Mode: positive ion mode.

{"title": "S1", "prec_mz": 525.2532, "charge": "1+", "peak_list": {"109.101": [350, "C8H13+"], "150.037": [124, "C8H8NS+"], "177.048": [221, "C9H9N2S+"], "180.102": [105, "C10H14NO2+"], "182.081": [236, "C9H12NO3+"], "193.080": [152, "C10H13N2S+"], "198.076": [383, "C9H12NO4+"], "220.090": [102, "C11H14N3S+"], "376.259": 391, "525.253": [1000, "C28H37N4O4S+ (precursor)"]}}
Annotation: C28H37N4O4S+; most likely C28H36N4O4S as [M+H]+. No structure assigned. Confidence 0.83. It comes off at 195 s.
Chance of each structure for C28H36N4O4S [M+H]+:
  O=C1C2C3CC(C(O)C3O)C2C(=O)N1CC1CCCCC1CN1CCN(c2nsc3ccccc23)CC1 (in silico): 12%
  O=C1C2C3CC(O)C(C3O)C2C(=O)N1CC1CCCCC1CN1CCN(c2nsc3ccccc23)CC1 (in silico): 3%
  something else: 85%

{"title": "S2", "prec_mz": 171.1854, "charge": "1+", "peak_list": {"88.953": 117, "89.071": 90, "100.112": [1000, "C6H14N+ loss of C4H9N"], "111.080": 77, "128.143": [90, "C8H18N+ loss of C2H5N"], "130.967": 96, "142.147": 201, "148.977": 121, "150.014": 78, "171.186": [86, "C10H23N2+ (precursor)"]}}
Annotation: C10H23N2+; most likely C10H22N2 as [M+H]+. No structure assigned. Confidence 0.87. It comes off at 196 s.
Chance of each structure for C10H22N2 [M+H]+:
  N,N,N',N'-tetraethylethene-1,2-diamine, CCN(C=CN(CC)CC)CC: 17%
  something else: 83%

{"title": "S3", "prec_mz": 353.2078, "charge": "1+", "peak_list": {"136.076": [94, "C8H10NO+"], "138.092": [119, "C8H12NO+"], "150.055": [159, "C8H8NO2+"], "152.071": [313, "C8H10NO2+"], "164.070": [1000, "C9H10NO2+"], "165.074": 89, "182.081": [669, "C9H12NO3+"], "289.154": [639, "C16H21N2O3+ loss of C2H8O2"], "290.158": 107, "307.165": [157, "C16H23N2O4+ loss of C2H6O"]}}
Annotation: Best ion formula, uncertain: C18H29N2O5+. Another ion of the same compound would help confirm this. Confidence 0.63. It comes off at 196 s.

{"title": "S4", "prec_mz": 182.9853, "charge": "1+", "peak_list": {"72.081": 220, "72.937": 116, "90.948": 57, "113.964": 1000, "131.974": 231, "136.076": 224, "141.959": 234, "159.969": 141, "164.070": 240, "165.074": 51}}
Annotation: Reads as inorganic or metal-containing ion. Confidence 0.80. It comes off at 201 s.

{"title": "S5", "prec_mz": 171.1856, "charge": "1+", "peak_list": {"88.953": 102, "89.071": 121, "100.112": [1000, "C6H14N+ loss of C4H9N"], "111.081": 75, "128.144": [73, "C8H18N+ loss of C2H5N"], "130.967": 77, "142.147": 231, "148.977": 158, "150.014": 99, "171.186": [80, "C10H23N2+ (precursor)"]}}
Annotation: C10H23N2+; most likely C10H22N2 as [M+H]+. No structure assigned. Confidence 0.86. It comes off at 211 s.
Chance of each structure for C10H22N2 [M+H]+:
  N,N,N',N'-tetraethylethene-1,2-diamine, CCN(C=CN(CC)CC)CC: 17%
  something else: 83%

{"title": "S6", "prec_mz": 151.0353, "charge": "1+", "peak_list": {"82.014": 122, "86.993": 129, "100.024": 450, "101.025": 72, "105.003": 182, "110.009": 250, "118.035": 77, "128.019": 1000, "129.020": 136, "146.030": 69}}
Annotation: Likely magnesium adduct ion: MgC5H7N2O2+. Confidence 0.79. It comes off at 215 s.

{"title": "S7", "prec_mz": 349.2128, "charge": "1+", "peak_list": {"83.086": 28, "90.977": 35, "91.888": 36, "108.081": [69, "C7H10N+"], "126.091": 35, "168.102": 25, "196.097": [205, "C10H14NO3+"], "224.128": [1000, "C12H18NO3+"], "225.131": 132, "349.213": [64, "C19H29N2O4+ (precursor)"]}}
Annotation: Best ion formula, uncertain: C19H29N2O4+. This scan alone may not settle the call. Confidence 0.63. It comes off at 215 s.

{"title": "S8", "prec_mz": 365.2074, "charge": "1+", "peak_list": {"136.076": [115, "C8H10NO+"], "148.076": [545, "C9H10NO+"], "166.086": [1000, "C9H12NO2+"], "167.090": 82, "180.102": [122, "C10H14NO2+"], "194.082": [136, "C10H12NO3+"], "222.113": [79, "C12H16NO3+"], "231.149": [185, "C14H19N2O+"], "273.160": [262, "C16H21N2O2+ loss of C3H8O3"], "291.170": [141, "C16H23N2O3+ loss of C3H6O2"]}}
Annotation: Best ion formula, uncertain: C19H29N2O5+. Confidence 0.75. It comes off at 217 s.

{"title": "S9", "prec_mz": 509.2592, "charge": "1+", "peak_list": {"79.054": [63, "C6H7+"], "107.086": [260, "C8H11+"], "120.081": [27, "C8H10N+"], "166.086": [347, "C9H12NO2+"], "167.090": 32, "177.048": [185, "C9H9N2S+"], "220.090": [144, "C11H14N3S+"], "232.090": [77, "C12H14N3S+"], "491.247": [25, "C28H35N4O2S+ loss of H2O"], "509.259": [1000, "C28H37N4O3S+ (precursor)"]}}
Annotation: C28H37N4O3S+; most likely C28H36N4O3S as [M+H]+. No structure assigned. Class: Diazinanes. Confidence 0.80. It comes off at 218 s.
Chance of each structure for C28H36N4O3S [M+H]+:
  O=C1C2C3CCC(C3)C2C(=O)N1CC1CCCC(O)C1CN1CCN(c2nsc3ccccc23)CC1 (in silico): 13%
  O=C1C2C3CC(O)C(C3)C2C(=O)N1CC1CCCCC1CN1CCN(c2nsc3ccccc23)CC1: 7%
  O=C1C2C3CCC(C3O)C2C(=O)N1CC1CCCCC1CN1CCN(c2nsc3ccccc23)CC1: 6%
  O=C1C2C3CCC(C3)C2C(=O)N1CC1CCCCC1C[N+]1([O-])CCN(c2nsc3ccccc23)CC1: 3%
  something else: 71%

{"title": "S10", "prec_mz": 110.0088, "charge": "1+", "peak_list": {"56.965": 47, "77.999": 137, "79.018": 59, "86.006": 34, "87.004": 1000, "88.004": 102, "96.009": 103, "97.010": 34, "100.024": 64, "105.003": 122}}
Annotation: Likely magnesium adduct ion: MgC3H4NO2+. Confidence 0.94. It comes off at 219 s.

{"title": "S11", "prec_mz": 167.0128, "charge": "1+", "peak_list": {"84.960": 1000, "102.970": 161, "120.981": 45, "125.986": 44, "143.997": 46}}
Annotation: Reads as inorganic or metal-containing ion. Confidence 0.80. It comes off at 223 s.

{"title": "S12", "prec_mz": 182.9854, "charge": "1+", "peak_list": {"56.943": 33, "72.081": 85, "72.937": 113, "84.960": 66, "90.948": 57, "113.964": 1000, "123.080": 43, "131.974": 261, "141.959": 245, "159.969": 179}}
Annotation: Reads as inorganic or metal-containing ion. Confidence 0.80. It comes off at 223 s.

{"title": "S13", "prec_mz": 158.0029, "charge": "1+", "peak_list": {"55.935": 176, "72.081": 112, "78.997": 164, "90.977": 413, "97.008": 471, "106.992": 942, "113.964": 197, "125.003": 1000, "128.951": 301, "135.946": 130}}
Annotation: No formula scored well. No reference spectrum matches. It comes off at 224 s.

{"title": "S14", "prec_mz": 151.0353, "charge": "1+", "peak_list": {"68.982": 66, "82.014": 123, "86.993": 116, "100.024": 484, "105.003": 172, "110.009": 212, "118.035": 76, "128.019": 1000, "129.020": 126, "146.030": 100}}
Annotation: Likely magnesium adduct ion: MgC5H7N2O2+. Confidence 0.79. It comes off at 237 s.

{"title": "S15", "prec_mz": 171.1857, "charge": "1+", "peak_list": {"88.953": 103, "89.071": 112, "100.112": [1000, "C6H14N+ loss of C4H9N"], "101.115": 70, "113.107": [74, "C6H13N2+ loss of C4H10"], "128.143": [68, "C8H18N+ loss of C2H5N"], "130.967": 76, "142.147": 246, "150.014": 80, "171.185": [70, "C10H23N2+ (precursor)"]}}
Annotation: C10H23N2+; most likely C10H22N2 as [M+H]+. No structure assigned. Confidence 0.87. It comes off at 238 s.
Chance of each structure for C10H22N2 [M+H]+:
  N,N,N',N'-tetraethylethene-1,2-diamine, CCN(C=CN(CC)CC)CC: 17%
  something else: 83%

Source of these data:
Sample origin: Homo sapiens
Instrument: Q Exactive
Study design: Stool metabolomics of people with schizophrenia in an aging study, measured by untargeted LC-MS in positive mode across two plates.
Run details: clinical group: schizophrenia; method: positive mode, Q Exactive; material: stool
Study: Schizophrenia and aging study
Keywords: Metabolomics, Stool, LC/MS
